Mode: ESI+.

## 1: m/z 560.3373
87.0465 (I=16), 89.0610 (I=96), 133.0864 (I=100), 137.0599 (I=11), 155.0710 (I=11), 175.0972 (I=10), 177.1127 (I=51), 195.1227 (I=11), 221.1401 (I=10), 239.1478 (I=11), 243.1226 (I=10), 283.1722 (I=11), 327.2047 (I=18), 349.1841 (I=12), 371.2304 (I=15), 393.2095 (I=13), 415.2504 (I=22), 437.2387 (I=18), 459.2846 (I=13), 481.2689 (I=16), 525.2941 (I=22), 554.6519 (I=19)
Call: Low-mass fragments fit 89.0610 C4H9O2+. Often a marker: 89.0610 (polyethylene glycol unit); isomers are possible. It comes off at 3.2 min.

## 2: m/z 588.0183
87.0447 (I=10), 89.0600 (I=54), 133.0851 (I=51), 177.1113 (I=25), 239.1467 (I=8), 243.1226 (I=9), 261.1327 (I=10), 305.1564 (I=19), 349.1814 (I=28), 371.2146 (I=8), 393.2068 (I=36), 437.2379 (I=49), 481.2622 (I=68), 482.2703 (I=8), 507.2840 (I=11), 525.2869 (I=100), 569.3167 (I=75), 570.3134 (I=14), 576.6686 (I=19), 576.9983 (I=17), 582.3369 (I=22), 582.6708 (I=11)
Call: Low-mass fragments fit 89.0600 C4H9O2+, 87.0447 C4H7O2+. Often a marker: 89.0600 (polyethylene glycol unit); isomers are possible. It comes off at 3.3 min.

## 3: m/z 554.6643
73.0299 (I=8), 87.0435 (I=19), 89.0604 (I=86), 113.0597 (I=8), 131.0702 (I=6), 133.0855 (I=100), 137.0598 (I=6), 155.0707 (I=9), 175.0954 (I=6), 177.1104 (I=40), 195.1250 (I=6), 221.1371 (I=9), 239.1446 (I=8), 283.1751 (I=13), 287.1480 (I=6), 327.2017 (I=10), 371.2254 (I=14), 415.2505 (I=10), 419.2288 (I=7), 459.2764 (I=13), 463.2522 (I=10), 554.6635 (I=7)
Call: Low-mass fragments fit 89.0604 C4H9O2+, 87.0435 C4H7O2+, 73.0299 C3H5O2+. Often a marker: 89.0604 (polyethylene glycol unit); isomers are possible. It comes off at 3.3 min.

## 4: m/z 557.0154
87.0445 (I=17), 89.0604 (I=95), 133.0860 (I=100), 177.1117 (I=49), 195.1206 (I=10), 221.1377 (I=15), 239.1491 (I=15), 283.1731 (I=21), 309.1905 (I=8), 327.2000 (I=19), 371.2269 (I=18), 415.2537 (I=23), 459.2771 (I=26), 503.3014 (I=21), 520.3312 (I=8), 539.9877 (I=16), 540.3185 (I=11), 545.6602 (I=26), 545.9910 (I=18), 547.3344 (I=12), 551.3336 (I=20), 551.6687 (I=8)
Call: Low-mass fragments fit 89.0604 C4H9O2+, 87.0445 C4H7O2+. Often a marker: 89.0604 (polyethylene glycol unit); isomers are possible. It comes off at 3.3 min.

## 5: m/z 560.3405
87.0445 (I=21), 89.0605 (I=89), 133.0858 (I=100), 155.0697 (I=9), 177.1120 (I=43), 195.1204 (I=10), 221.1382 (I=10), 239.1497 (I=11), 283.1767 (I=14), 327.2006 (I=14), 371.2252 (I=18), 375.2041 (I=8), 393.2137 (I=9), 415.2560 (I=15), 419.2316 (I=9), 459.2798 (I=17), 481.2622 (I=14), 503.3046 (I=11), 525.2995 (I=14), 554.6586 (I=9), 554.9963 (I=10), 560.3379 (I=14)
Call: Low-mass fragments fit 89.0605 C4H9O2+, 87.0445 C4H7O2+. Often a marker: 89.0605 (polyethylene glycol unit); isomers are possible. It comes off at 3.3 min.

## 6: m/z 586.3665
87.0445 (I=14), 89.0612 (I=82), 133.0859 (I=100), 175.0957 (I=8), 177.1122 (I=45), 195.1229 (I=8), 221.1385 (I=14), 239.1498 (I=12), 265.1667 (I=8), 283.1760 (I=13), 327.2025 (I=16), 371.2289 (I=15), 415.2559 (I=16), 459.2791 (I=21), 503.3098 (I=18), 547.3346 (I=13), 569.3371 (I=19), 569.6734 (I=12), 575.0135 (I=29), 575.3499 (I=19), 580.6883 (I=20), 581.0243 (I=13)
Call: Low-mass fragments fit 89.0612 C4H9O2+, 87.0445 C4H7O2+. Often a marker: 89.0612 (polyethylene glycol unit); isomers are possible. Formula candidates: C29H52N3O9+ 0.15. It comes off at 3.3 min.

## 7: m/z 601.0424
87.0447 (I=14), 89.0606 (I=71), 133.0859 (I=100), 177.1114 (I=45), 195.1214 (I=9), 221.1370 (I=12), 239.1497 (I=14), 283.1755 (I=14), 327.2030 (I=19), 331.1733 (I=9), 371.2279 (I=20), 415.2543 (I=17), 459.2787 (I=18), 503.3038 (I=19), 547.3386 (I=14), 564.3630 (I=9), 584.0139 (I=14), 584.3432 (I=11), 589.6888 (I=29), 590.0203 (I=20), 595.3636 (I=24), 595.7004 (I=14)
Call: Low-mass fragments fit 89.0606 C4H9O2+, 87.0447 C4H7O2+. Often a marker: 89.0606 (polyethylene glycol unit); isomers are possible. It comes off at 3.3 min.

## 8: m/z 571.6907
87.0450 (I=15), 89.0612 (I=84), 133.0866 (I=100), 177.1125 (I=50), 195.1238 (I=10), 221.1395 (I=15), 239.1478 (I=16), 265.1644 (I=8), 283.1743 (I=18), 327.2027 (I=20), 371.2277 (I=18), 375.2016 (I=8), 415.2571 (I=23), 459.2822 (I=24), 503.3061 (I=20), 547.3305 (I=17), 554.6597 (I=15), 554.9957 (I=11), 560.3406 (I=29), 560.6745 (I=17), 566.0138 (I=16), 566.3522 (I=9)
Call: Low-mass fragments fit 89.0612 C4H9O2+, 87.0450 C4H7O2+. Often a marker: 89.0612 (polyethylene glycol unit); isomers are possible. It comes off at 3.3 min.

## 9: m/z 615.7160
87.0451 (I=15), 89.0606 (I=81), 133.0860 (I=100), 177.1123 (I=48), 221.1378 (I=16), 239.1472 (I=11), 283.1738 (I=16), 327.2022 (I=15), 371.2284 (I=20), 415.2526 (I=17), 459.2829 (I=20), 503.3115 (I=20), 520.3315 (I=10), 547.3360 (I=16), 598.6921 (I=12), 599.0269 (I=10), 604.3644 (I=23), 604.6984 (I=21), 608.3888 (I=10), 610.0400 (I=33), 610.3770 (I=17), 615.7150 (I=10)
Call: Losses from the precursor: NH3 to 598.6921. Low-mass fragments fit 89.0606 C4H9O2+, 87.0451 C4H7O2+. Often a marker: 89.0606 (polyethylene glycol unit); isomers are possible. It comes off at 3.3 min.

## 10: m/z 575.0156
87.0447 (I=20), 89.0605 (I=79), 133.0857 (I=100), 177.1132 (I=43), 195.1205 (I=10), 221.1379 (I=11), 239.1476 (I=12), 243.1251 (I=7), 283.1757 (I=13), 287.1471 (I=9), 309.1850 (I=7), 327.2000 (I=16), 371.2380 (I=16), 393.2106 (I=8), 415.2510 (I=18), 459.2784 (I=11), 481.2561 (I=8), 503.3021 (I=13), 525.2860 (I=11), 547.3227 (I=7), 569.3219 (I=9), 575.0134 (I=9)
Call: Low-mass fragments fit 89.0605 C4H9O2+, 87.0447 C4H7O2+. Often a marker: 89.0605 (polyethylene glycol unit); isomers are possible. It comes off at 3.3 min.

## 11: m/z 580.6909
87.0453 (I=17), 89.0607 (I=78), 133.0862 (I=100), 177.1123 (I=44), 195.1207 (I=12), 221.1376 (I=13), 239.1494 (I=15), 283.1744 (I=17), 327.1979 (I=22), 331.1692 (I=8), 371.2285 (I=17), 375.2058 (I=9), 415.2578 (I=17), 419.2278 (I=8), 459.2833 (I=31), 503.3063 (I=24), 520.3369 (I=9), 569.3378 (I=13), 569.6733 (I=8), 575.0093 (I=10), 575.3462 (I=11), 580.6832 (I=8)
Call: Low-mass fragments fit 89.0607 C4H9O2+, 87.0453 C4H7O2+. Often a marker: 89.0607 (polyethylene glycol unit); isomers are possible. It comes off at 3.3 min.

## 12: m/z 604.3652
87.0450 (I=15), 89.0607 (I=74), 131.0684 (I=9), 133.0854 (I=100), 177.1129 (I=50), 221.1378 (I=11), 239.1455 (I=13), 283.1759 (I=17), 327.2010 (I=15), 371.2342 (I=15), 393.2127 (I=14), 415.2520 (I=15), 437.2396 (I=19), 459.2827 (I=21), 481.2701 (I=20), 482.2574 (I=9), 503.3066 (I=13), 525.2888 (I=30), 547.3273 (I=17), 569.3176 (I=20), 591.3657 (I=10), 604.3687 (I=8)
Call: Best ion formula, uncertain: C30H54NO11+. Estimated probability 0.52. It comes off at 3.3 min.
Assigned peaks: 87.0450 = C4H7O2+; 89.0607 = C4H9O2+; 133.0854 = C6H13O3+; 177.1129 = C8H17O4+; 221.1378 = C10H21O5+; 239.1455 = C17H19O+; 283.1759 = C12H27O7+; 327.2010 = C14H31O8+; 393.2127 = C18H33O9+; 437.2396 = C20H37O10+; 459.2827 = C20H43O11+; 481.2701 = C22H41O11+; 503.3066 = C29H43O7+; 604.3687 = precursor

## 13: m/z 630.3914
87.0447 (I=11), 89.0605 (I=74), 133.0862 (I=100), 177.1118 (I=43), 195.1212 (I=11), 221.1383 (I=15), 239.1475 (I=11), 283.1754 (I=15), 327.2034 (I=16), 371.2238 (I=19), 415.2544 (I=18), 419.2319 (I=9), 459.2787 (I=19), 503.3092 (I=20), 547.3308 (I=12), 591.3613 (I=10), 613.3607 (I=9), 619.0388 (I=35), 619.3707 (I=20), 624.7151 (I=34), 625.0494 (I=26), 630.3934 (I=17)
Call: Low-mass fragments fit 89.0605 C4H9O2+, 87.0447 C4H7O2+. Often a marker: 89.0605 (polyethylene glycol unit); isomers are possible. It comes off at 3.3 min.

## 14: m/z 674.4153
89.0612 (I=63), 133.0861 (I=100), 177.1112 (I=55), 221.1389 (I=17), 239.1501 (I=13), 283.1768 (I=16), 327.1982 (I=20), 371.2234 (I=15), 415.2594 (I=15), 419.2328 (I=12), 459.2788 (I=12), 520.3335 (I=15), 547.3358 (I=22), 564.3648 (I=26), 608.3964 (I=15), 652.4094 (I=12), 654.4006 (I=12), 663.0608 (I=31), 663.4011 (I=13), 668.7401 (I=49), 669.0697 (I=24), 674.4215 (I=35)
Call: Low-mass fragments fit 89.0612 C4H9O2+. Often a marker: 89.0612 (polyethylene glycol unit); isomers are possible. It comes off at 3.4 min.

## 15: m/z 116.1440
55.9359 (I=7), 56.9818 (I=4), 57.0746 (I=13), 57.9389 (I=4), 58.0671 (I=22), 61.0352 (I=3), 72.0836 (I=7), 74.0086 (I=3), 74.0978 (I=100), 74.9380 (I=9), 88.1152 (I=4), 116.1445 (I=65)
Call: Ion C7H18N+, likely [M+H]+ of C7H17N; structure open. Estimated probability 0.70. It comes off at 3.4 min.
Possible structures (probability): CCCN(CC)CC as [M+H]+: 19%; ethyl-dimethyl-propylazanium, CCC[N+](C)(C)CC as [M]+: 4%; methanidyl(dipropyl)azanium, [CH2-][NH+](CCC)CCC as [M+H]+: 4%; not listed: 73%
Assigned peaks: 74.0978 = C4H12N+ loss of C3H6; 116.1445 = precursor

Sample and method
Source: Homo sapiens
MS platform: Q-Tof Premier
Study design: Serum metabolomics of human samples analysed by LC-MS on a Q-Tof Premier.
Run details: material: serum; method: Q-Tof Premier
Study: serum metabolomics
MassIVE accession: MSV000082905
